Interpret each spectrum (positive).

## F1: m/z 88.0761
[55.0547 ... 570, 60.0450 ... 429 <C2H6NO+ (C2H4 lost)>, 70.0654 ... 1116 <C4H8N+ (H2O lost)>, 72.0449 ... 3393 <C3H6NO+ (CH4 lost)>, 88.0761 ... 10000 <C4H10NO+ precursor>]
Ion C4H10NO+, likely [M+H]+ of C4H9NO; structure open. (p = 0.75) The spectrum may be mixed. Elutes at 371 s. Collision energy 40.
Chance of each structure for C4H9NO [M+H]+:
Dimethylacetamide, CC(=O)N(C)C (34%)
Butyramide, CCCC(N)=O (14%)
Isobutyramide, CC(C)C(N)=O (11%)
3-aminobut-3-en-1-ol, C=C(N)CCO (4%)
3-iminobutan-1-ol, CC(=N)CCO (4%)
other (33%)

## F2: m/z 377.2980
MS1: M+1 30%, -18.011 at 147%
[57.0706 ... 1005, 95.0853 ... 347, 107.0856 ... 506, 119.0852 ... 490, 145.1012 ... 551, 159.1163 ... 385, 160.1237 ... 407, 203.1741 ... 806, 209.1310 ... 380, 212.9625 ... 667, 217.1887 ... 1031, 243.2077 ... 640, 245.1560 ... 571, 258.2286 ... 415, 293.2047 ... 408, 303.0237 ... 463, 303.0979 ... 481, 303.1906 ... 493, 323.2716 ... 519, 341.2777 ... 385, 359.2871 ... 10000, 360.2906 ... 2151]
Losses from the precursor: H2O to 359.2871. By mass alone: 145.1012 C11H13+, 107.0856 C8H11+. Elutes at 372 s. Collision energy 40.

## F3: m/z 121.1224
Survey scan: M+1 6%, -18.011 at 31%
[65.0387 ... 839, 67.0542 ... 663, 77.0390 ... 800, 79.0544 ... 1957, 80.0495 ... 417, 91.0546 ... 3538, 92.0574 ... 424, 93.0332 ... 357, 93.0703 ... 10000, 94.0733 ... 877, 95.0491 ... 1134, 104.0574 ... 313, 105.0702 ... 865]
No confident match or formula. Elutes at 371 s. Collision energy 40.

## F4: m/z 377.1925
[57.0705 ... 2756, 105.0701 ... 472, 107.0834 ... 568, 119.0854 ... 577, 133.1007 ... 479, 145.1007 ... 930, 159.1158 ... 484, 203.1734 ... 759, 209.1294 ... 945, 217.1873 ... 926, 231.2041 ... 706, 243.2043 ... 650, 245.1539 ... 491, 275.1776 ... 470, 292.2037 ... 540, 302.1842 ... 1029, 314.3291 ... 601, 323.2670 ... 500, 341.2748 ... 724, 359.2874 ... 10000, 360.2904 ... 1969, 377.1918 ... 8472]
Composition C16H34KO7+; not identified further. Another ion of the same compound would help confirm this. The spectrum may be mixed. Elutes at 372 s. Collision energy 40.

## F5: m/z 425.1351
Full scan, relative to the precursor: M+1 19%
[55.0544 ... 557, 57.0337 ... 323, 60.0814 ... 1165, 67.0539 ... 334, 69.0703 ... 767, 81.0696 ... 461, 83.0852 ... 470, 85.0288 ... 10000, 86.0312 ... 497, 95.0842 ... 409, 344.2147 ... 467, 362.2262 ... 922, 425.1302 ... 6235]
By mass alone: 85.0288 C4H5O2+, 69.0703 C5H9+, 60.0814 C3H10N+, 55.0544 C4H7+. Elutes at 371 s. Collision energy 40.

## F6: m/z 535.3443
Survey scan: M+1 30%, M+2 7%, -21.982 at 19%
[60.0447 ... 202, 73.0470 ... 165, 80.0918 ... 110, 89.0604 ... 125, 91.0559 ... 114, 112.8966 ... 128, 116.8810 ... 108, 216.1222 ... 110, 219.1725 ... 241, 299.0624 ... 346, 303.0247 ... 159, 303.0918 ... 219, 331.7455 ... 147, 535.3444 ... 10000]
Likely siloxane background ion. A better scan would help confirm this. (p = 0.93). Elutes at 372 s. Collision energy 40.

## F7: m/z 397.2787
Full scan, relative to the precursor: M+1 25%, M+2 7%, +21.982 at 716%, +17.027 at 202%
[55.0547 ... 364, 57.0340 ... 709 <C3H5O+>, 57.0704 ... 333, 59.0497 ... 3286 <C3H7O+>, 60.0812 ... 931, 73.0290 ... 341, 81.0704 ... 381, 85.0287 ... 9287 <C4H5O2+>, 87.0443 ... 830 <C4H7O2+>, 89.0600 ... 10000 <C4H9O2+>, 90.0634 ... 336, 103.0757 ... 397, 119.0855 ... 3208 <C9H11+>, 129.0912 ... 406 <C7H13O2+>, 144.1011 ... 312, 147.1012 ... 3811 <C7H15O3+>, 147.1259 ... 323, 205.1421 ... 1181, 303.0694 ... 497, 339.2542 ... 453]
Tentative composition C19H41O8+. (p = 0.76). Elutes at 372 s. Collision energy 40.
Chance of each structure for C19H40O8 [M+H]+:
CC(CO)OCC(C)OCC(C)OCC(C)OCC(C)OCCOCCO (in silico) (7%)
COCC(O)COC(C)COC(C)COC(C)COC(C)COC(C)CO (5%)
other (88%)

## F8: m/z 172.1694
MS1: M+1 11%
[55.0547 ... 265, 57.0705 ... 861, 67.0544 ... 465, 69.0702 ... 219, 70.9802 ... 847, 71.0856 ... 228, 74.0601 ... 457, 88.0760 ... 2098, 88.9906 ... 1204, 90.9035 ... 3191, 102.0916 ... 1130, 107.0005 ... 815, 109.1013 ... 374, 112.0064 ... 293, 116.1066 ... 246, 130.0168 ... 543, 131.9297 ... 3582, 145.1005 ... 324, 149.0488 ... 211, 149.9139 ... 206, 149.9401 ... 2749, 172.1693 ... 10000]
Tentative composition C10H22NO+. Elutes at 371 s. Collision energy 40.

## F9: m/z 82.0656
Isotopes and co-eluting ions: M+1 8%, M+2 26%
[53.0390 ... 464 <C4H5+ (CH3N lost)>, 55.0548 ... 10000 <C4H7+ (HCN lost)>, 62.0243 ... 910, 71.0295 ... 2102, 80.0578 ... 441]
Tentative composition C5H8N+. (p = 0.64). Elutes at 372 s. Collision energy 40.

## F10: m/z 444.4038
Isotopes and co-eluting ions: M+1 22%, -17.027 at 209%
[55.0548 ... 947 <C4H7+>, 57.0706 ... 1970 <C4H9+>, 69.0705 ... 1636 <C5H9+>, 70.0657 ... 1962, 71.0857 ... 2054 <C5H11+>, 73.0474 ... 1004, 81.0706 ... 1182 <C6H9+>, 121.1013 ... 1974 <C9H13+>, 132.1020 ... 1224, 139.1104 ... 2361, 163.0726 ... 1371, 165.0886 ... 1664, 177.0882 ... 1646, 185.1180 ... 2020 <C10H17O3+>, 195.0990 ... 1580, 203.1275 ... 8286 <C10H19O4+>, 237.1457 ... 1735, 327.2117 ... 2238, 338.3432 ... 1987, 382.3679 ... 4080 <C24H48NO2+ (C2H6O2 lost)>, 383.3687 ... 967, 444.4041 ... 10000 <C26H54NO4+ precursor>]
Tentative composition C26H54NO4+. Class: Fatty Acyls. (p = 0.84). Elutes at 372 s. Collision energy 40.

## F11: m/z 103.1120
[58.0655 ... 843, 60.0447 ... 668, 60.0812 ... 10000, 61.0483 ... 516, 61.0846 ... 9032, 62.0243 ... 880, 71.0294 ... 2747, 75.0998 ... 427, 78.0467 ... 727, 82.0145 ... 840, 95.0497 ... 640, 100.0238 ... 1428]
By mass alone: 60.0812 C3H10N+, 58.0655 C3H8N+. The spectrum may be mixed. Elutes at 372 s. Collision energy 40.

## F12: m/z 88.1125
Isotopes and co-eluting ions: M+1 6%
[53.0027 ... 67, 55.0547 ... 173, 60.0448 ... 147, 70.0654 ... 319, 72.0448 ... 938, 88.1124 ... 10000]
Unassigned. Elutes at 371 s. Collision energy 40.

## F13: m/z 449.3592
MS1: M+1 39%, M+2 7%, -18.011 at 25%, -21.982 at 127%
[50.0374 ... 130, 50.0422 ... 93, 55.0548 ... 151 <C4H7+>, 57.0341 ... 88 <C3H5O+>, 60.0814 ... 352, 67.0547 ... 340 <C5H7+>, 69.0703 ... 132 <C5H9+>, 79.0545 ... 101 <C6H7+>, 80.0845 ... 77, 81.0704 ... 393 <C6H9+>, 85.0287 ... 1869 <C4H5O2+>, 91.0540 ... 75 <C7H7+>, 93.0712 ... 77, 95.0857 ... 259 <C7H11+>, 109.1015 ... 137 <C8H13+>, 119.0857 ... 232 <C9H11+>, 144.1005 ... 81, 303.0428 ... 190, 336.0255 ... 75, 337.2358 ... 135 <C18H34NaO4+>, 399.8247 ... 82, 449.3600 ... 10000 <C26H50NaO4+ precursor>]
Tentative composition C26H50NaO4+. Another ion of the same compound would help confirm this. (p = 0.83). Elutes at 371 s. Collision energy 40.

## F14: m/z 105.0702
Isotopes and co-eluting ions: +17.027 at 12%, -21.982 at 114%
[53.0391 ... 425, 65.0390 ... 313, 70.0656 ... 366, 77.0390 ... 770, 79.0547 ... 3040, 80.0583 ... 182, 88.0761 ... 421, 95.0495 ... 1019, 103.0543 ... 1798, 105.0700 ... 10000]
Losses from the precursor: C2H4 to 77.0390. By mass alone: 103.0543 C8H7+, 79.0547 C6H7+, 77.0390 C6H5+, 65.0390 C5H5+, 53.0391 C4H5+. Elutes at 371 s. Collision energy 40.

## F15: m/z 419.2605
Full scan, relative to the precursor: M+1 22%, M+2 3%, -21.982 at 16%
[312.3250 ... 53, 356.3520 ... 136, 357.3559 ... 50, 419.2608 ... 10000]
Tentative composition C19H40NaO8+. Another ion of the same compound would help confirm this. Elutes at 371 s. Collision energy 40.

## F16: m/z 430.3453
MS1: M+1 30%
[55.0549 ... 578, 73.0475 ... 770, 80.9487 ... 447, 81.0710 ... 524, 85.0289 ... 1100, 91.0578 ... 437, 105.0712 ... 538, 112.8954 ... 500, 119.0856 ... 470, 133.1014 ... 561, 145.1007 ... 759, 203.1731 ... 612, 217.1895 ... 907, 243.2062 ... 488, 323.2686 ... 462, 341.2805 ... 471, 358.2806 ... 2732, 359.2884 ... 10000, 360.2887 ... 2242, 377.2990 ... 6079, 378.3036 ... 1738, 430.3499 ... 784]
By mass alone: 133.1014 C10H13+, 85.0289 C4H5O2+. Elutes at 372 s. Collision energy 40.

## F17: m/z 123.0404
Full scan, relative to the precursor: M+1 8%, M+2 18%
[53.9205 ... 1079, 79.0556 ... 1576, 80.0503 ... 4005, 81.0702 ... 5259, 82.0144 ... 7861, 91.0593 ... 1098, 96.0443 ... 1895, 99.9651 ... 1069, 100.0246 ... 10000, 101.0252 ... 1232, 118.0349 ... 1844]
Probably not a sample metabolite as such: magnesium adduct ion, MgC4H7N2O+. (p = 0.75). Elutes at 372 s. Collision energy 40.

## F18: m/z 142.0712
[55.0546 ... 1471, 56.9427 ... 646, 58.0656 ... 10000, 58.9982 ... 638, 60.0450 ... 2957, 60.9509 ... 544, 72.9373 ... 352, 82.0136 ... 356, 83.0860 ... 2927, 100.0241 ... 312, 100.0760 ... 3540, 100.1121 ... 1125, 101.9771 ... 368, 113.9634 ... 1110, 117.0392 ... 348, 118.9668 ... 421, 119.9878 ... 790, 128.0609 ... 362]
Unknown. The spectrum may be mixed. Elutes at 370 s. Collision energy 40.

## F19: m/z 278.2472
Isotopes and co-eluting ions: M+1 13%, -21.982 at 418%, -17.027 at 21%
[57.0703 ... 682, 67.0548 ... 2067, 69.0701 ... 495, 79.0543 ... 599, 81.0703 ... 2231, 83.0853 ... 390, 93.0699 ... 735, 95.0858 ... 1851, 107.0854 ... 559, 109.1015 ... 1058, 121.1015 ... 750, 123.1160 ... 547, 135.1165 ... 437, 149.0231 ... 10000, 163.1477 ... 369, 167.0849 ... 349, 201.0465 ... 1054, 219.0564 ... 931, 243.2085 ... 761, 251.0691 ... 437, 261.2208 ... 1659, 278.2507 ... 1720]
Tentative composition C18H32NO+. Some main peaks are unassigned, so the spectrum may be mixed. Elutes at 370 s. Collision energy 40.

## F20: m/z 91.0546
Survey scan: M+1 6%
[52.9142 ... 141, 63.0227 ... 119 <C5H3+ (C2H4 lost)>, 65.0390 ... 1902 <C5H5+ (C2H2 lost)>, 73.0472 ... 140, 91.0545 ... 10000 <C7H7+ precursor>]
Tentative composition C7H7+. (p = 0.87). Elutes at 372 s. Collision energy 40.

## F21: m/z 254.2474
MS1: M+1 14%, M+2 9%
[55.0549 ... 2217 <C4H7+>, 57.0706 ... 1809 <C4H9+>, 67.0546 ... 622 <C5H7+>, 69.0703 ... 3071 <C5H9+>, 71.0858 ... 947 <C5H11+>, 79.0536 ... 567 <C6H7+>, 80.9480 ... 834, 81.0701 ... 1191 <C6H9+>, 83.0857 ... 2460 <C6H11+>, 86.0602 ... 665 <C4H8NO+>, 95.0854 ... 1053 <C7H11+>, 97.1009 ... 1295 <C7H13+>, 100.0756 ... 1063 <C5H10NO+>, 114.0913 ... 709 <C6H12NO+>, 116.1429 ... 787 <C7H18N+>, 121.1005 ... 565 <C9H13+>, 135.1163 ... 764 <C10H15+>, 165.0884 ... 5767, 195.0988 ... 655, 219.2105 ... 1837 <C16H27+ (H2O + NH3 lost)>, 237.2203 ... 1663, 254.2471 ... 10000 <C16H32NO+ precursor>]
Composition C16H32NO+; not identified further. May be an in-source fragment. (p = 1.00). Elutes at 371 s. Collision energy 40.

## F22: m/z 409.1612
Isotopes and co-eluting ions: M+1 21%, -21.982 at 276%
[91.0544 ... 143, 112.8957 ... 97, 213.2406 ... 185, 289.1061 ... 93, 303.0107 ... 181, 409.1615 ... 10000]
Tentative composition C22H26NaO6+. A better scan would help confirm this. Elutes at 372 s. Collision energy 40.

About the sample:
Organism or sample type: Homo sapiens
Acquired on: Thermo Q Exactive HF-X Orbitrap
Sample: method: positive ion mode; genotype: non-targeting control shRNA; material: gastric cancer cells; strain: SNU-668 Erastin-resistant; treatment: Control; chromatography: Reversed phase; ACQUITY UPLC HSS T3 (100 x 2.1 mm, 1.8 µm)
Study: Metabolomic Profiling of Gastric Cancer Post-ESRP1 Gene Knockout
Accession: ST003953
